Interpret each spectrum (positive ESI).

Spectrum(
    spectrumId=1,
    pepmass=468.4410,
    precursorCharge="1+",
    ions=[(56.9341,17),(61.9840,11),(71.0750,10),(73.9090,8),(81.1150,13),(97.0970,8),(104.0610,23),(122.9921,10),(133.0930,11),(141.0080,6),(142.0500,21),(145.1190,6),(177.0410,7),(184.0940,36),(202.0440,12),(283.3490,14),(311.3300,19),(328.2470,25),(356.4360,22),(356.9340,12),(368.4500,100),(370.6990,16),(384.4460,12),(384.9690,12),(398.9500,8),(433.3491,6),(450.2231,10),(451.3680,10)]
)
No confident match or formula. It comes off at 24.0 min.

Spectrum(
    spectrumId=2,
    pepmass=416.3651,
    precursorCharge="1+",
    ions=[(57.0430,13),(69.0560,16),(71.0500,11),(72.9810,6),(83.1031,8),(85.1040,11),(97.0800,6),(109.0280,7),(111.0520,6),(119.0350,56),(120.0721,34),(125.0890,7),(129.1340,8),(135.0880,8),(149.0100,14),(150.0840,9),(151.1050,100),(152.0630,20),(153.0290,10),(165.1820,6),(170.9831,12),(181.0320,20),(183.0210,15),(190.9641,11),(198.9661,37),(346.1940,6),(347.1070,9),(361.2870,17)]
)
No annotation. It comes off at 24.1 min.

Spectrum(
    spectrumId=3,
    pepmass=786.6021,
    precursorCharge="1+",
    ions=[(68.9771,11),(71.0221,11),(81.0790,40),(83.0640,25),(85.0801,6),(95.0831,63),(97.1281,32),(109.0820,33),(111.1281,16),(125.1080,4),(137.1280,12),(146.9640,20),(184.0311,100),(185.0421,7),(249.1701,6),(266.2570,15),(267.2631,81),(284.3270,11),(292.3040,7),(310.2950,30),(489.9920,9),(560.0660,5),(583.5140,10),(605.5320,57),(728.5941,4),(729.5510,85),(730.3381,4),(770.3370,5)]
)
Tentative composition C44H85NO8P+. Some main peaks are unassigned, so the spectrum may be mixed. It comes off at 24.2 min.

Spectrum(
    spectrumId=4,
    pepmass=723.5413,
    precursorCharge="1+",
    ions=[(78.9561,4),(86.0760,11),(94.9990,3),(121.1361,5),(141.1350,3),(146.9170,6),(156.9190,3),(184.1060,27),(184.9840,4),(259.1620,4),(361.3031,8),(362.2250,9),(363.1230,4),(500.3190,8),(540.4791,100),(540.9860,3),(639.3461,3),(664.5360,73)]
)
Tentative composition C39H77N2NaO6P+. It comes off at 24.2 min.

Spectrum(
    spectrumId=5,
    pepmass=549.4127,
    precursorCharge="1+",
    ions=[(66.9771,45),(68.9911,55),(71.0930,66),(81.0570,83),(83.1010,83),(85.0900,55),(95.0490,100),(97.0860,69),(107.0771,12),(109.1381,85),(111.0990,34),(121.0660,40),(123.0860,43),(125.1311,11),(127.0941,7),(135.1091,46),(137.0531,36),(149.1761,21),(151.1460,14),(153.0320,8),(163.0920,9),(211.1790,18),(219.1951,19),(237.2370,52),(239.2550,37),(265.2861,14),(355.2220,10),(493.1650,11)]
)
Tentative composition C31H58NaO6+. Another ion of the same compound would help confirm this. It comes off at 24.3 min.

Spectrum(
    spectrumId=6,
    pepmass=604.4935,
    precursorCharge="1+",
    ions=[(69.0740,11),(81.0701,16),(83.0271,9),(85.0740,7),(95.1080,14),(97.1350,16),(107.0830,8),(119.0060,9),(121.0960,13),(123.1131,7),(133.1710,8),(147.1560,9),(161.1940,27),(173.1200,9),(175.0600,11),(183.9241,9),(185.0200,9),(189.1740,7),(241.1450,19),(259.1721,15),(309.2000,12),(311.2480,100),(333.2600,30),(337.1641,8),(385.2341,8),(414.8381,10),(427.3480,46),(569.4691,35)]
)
Tentative composition C37H66NO5+. It comes off at 24.0 min.

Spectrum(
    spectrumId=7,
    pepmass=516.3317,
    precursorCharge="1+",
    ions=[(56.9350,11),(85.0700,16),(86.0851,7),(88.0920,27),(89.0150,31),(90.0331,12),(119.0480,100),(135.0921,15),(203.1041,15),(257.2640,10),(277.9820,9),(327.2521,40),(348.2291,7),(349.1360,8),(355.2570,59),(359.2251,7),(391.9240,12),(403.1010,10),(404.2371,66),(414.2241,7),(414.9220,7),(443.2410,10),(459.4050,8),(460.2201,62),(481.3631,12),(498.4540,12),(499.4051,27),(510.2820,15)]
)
Tentative composition C30H46NO6+. It comes off at 24.4 min.

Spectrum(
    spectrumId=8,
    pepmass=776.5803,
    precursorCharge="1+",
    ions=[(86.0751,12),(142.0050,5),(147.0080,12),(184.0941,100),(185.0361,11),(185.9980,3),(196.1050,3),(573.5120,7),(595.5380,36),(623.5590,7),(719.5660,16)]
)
Tentative composition C42H83NO9P+. This scan alone may not settle the call. It comes off at 24.3 min.

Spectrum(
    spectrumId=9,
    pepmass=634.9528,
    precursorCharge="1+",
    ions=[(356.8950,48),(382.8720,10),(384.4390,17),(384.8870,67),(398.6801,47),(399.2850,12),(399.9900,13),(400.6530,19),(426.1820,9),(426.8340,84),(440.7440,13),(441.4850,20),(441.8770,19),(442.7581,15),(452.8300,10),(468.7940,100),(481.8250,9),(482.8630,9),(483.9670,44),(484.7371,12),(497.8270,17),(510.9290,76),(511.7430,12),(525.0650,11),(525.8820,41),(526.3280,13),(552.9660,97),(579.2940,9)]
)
Reads as inorganic or metal-containing ion. It comes off at 24.0 min.

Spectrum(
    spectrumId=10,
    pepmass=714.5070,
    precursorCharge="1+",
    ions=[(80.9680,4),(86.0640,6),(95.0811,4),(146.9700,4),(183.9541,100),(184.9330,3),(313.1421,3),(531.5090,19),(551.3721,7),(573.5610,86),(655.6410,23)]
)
Tentative composition C39H73NO8P+. This scan alone may not settle the call. It comes off at 24.1 min.

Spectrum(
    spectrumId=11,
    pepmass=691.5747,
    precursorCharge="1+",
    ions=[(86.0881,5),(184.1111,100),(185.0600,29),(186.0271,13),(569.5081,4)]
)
Tentative formulas, best first: C38H80N2O6P+ (66% of fragment height). Top candidate: [M+H]+ of C38H79N2O6P. Under C38H80N2O6P+: fragments: 185.0600 C12H9O2+, 184.1111 C13H14N+. It comes off at 24.1 min.

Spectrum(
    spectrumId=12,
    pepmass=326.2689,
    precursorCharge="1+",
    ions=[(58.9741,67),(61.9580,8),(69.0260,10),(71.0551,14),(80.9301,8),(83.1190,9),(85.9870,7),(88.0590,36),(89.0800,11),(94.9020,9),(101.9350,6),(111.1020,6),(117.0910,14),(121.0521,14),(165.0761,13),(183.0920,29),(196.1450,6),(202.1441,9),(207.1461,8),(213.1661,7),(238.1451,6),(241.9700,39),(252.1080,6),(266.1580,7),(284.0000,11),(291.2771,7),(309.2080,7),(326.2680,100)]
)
Tentative composition C19H36NO3+. Some main peaks are unassigned, so the spectrum may be mixed. It comes off at 24.3 min.

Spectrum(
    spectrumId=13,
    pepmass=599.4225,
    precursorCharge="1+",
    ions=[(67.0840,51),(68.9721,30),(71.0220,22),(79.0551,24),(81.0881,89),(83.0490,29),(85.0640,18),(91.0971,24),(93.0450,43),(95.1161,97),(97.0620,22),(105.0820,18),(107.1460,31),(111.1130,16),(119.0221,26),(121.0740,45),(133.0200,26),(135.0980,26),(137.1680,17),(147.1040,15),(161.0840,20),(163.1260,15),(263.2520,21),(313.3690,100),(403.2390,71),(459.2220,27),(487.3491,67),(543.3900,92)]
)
Unassigned. It comes off at 24.0 min.

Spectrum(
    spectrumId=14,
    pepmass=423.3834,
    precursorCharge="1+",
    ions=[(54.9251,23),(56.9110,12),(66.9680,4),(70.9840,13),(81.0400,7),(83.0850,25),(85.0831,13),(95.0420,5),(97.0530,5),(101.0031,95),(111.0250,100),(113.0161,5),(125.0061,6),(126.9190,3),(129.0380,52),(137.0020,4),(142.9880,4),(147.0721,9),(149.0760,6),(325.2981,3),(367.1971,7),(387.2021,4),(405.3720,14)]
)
Losses from the precursor: H2O to 405.3720. It comes off at 24.2 min.

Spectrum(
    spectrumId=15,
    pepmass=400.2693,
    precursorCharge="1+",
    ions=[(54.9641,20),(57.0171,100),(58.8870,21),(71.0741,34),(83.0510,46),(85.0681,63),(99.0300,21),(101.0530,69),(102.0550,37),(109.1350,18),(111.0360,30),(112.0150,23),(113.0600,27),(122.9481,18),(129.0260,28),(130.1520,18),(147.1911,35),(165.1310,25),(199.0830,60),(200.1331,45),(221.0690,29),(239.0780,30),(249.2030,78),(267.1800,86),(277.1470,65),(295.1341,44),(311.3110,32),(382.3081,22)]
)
Tentative composition C21H38NO6+. Some main peaks are unassigned, so the spectrum may be mixed. It comes off at 24.2 min.

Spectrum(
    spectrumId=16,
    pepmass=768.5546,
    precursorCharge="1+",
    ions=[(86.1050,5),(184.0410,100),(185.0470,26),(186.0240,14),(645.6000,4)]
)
Tentative composition C43H79NO8P+. It comes off at 24.3 min.

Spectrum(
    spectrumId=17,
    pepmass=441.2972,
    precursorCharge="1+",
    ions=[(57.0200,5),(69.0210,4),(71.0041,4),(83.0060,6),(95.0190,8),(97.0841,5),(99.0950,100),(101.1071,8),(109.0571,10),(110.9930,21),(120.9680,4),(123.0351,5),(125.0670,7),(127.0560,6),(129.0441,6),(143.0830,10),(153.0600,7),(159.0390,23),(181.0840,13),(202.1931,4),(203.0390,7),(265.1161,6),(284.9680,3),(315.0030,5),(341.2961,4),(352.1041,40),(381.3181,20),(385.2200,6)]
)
No confident match or formula. It comes off at 24.0 min.

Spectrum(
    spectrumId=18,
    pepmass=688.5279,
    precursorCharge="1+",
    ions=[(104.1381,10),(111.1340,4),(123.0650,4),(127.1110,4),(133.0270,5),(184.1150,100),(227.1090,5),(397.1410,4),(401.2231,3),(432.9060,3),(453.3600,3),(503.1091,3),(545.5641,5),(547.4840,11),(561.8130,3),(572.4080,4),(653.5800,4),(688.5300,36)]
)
Tentative composition C38H75NO7P+. Another ion of the same compound would help confirm this. Some main peaks are unassigned, so the spectrum may be mixed. It comes off at 24.1 min.

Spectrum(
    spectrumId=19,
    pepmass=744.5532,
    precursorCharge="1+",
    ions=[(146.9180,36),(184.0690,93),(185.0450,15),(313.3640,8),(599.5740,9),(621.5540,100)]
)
Ion formula C41H79NO8P+; adduct and structure open. It comes off at 24.3 min.

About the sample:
Sample origin: Homo sapiens
Acquired on: Orbitrap Eclipse
Sample: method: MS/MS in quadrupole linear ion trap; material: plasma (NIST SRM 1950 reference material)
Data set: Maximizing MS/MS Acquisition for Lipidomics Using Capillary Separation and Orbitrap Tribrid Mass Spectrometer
Keywords: lipidomics, nanoLC, tribrid instrument
